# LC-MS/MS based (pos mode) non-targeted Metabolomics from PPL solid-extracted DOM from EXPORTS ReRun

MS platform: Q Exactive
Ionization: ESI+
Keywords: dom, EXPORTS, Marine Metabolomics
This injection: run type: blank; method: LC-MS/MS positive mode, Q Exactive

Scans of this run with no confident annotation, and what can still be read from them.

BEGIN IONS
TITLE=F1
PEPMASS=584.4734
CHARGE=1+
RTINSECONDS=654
89.0602 999 C4H9O2+
133.0860 439 C6H13O3+
57.0707 170 C4H9+
71.0861 161 C5H11+
74.0971 101
177.1121 93 C8H17O4+
85.1017 86 C6H13+
73.0652 55 C4H9O+
87.0443 53 C4H7O2+
END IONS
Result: Tentatively CCCCCCCCCCCCCCOCCOCCOCCOCCOCCOCCOCCOCCO or a related isomer (C30H62O9, [M+NH4]+). Likely class: Organooxygen compounds. Confidence 0.60.
Possible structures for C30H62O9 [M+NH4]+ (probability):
  60% CCCCCCCCCCCCCCOCCOCCOCCOCCOCCOCCOCCOCCO
  40% something else

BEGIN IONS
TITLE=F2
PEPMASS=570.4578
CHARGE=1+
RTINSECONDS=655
89.0602 999 C4H9O2+
133.0863 496 C6H13O3+
74.0970 460
132.0553 379
217.8741 248
217.9009 121
177.1124 93 C8H17O4+
57.0705 70 C4H9+
303.3413 67
134.0528 66
525.5242 60
126.9472 57
205.1444 51 C10H21O4+
436.9008 51
285.8846 47
END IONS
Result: Tentative composition C29H64NO9+. Likely class: Organooxygen compounds. A better scan would help confirm this. Confidence 0.82.

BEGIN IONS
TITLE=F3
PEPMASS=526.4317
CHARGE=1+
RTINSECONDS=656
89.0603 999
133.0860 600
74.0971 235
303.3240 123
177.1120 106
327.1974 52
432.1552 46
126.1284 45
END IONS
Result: Tentative composition C27H60NO8+. Confidence 0.62.

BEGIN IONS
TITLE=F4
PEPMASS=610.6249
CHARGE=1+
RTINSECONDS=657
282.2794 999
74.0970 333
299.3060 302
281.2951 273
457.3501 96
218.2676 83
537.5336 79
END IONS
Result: Ranked ion formulas (unconfirmed): C38H80N3O2+ (64% of fragment height). Top candidate: [M+H]+ of C38H79N3O2. If C38H80N3O2+: assigned ions: 299.3060 C18H39N2O+, 282.2794 C18H36NO+, 281.2951 C18H37N2+, 74.0970 C4H12N+. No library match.

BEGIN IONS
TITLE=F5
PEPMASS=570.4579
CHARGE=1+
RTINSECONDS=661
89.0602 999 C4H9O2+
133.0862 502 C6H13O3+
74.0969 423
132.0550 226
177.1118 136 C8H17O4+
134.0521 69
124.0405 55
END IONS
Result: Tentative composition C29H64NO9+. Confidence 0.83.

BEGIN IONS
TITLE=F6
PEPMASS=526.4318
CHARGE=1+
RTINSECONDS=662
89.0602 999
133.0861 472
74.0969 265
177.1117 130
303.3405 75
297.8839 50
319.1131 47
272.0605 46
112.1091 46
57.0706 43 C4H9+
END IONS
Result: Tentative composition C27H60NO8+. Confidence 0.62.

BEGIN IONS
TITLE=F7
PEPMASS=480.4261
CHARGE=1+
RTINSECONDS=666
74.0971 999
219.1525 189
57.0706 139 C4H9+
89.0602 97
73.0292 93 C3H5O2+
71.0862 54 C5H11+
85.1019 49 C6H13+
133.0856 49
239.1500 47 C10H23O6+
296.0309 42
174.9571 42
END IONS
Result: Tentative composition C26H58NO6+. Confidence 0.87.

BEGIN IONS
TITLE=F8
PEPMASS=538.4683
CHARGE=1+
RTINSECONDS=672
74.0970 999
57.0705 105 C4H9+
303.3344 64
174.1461 41
212.1974 37
END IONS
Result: Tentative composition C29H64NO7+. A better scan would help confirm this. Confidence 0.78.

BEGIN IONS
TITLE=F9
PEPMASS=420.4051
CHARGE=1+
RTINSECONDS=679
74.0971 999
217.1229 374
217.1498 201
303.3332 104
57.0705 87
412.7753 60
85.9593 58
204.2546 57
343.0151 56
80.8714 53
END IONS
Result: By mass alone: 74.0971 C4H12N+, 57.0705 C4H9+. No confident formula. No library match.

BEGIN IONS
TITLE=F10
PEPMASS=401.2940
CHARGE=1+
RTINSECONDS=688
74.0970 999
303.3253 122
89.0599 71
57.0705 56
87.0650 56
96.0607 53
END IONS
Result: By mass alone: 89.0599 C4H9O2+, 74.0970 C4H12N+, 57.0705 C4H9+. No confident formula. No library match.

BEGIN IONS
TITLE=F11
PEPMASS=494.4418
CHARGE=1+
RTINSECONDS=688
74.0970 999 C4H12N+
57.0706 101 C4H9+
303.3398 44
57.9636 31
END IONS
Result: Tentative composition C27H60NO6+. This ion alone may not settle the call. Confidence 0.67.

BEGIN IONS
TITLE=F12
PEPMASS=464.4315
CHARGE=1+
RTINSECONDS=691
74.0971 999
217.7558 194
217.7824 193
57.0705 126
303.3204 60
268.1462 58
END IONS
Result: By mass alone: 74.0971 C4H12N+, 57.0705 C4H9+. No confident formula. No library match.

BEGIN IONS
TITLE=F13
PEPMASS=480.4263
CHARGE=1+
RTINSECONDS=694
74.0971 999
303.3225 92
177.8712 73
57.0707 64 C4H9+
86.0033 64
432.7307 63
371.6756 62
129.0981 58
428.7897 55
END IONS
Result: Ion formula C26H58NO6+; adduct and structure open. A better scan would help confirm this. Confidence 0.96.

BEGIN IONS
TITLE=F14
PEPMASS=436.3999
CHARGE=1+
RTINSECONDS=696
74.0971 999
57.0705 109 C4H9+
303.3253 86
89.0209 49
END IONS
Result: Tentative composition C24H54NO5+. A better scan would help confirm this. Confidence 0.79.

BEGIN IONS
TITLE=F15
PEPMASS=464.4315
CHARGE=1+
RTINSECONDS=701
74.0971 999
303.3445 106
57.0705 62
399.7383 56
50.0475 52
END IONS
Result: By mass alone: 74.0971 C4H12N+, 57.0705 C4H9+. No confident formula. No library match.
